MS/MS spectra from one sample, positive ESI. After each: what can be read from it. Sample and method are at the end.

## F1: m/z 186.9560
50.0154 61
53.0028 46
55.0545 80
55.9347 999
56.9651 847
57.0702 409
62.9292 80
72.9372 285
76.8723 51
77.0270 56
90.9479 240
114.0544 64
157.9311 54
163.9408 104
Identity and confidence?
Reads as inorganic or metal-containing ion. Estimated probability 0.80. It comes off at 41 s.

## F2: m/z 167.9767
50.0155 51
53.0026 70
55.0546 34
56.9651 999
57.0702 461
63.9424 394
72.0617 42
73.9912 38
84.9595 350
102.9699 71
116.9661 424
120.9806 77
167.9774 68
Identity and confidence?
Reads as inorganic or metal-containing ion. Estimated probability 0.80. It comes off at 42 s.

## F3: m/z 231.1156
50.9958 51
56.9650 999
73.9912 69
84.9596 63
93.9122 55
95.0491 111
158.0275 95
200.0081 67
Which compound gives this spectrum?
Reads as inorganic or metal-containing ion. This scan alone may not settle the call. Estimated probability 0.78. It comes off at 43 s.

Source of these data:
Source: Homo sapiens
MS platform: Q Exactive
Sample metadata: clinical group: first episode psychosis; material: plasma
Dataset: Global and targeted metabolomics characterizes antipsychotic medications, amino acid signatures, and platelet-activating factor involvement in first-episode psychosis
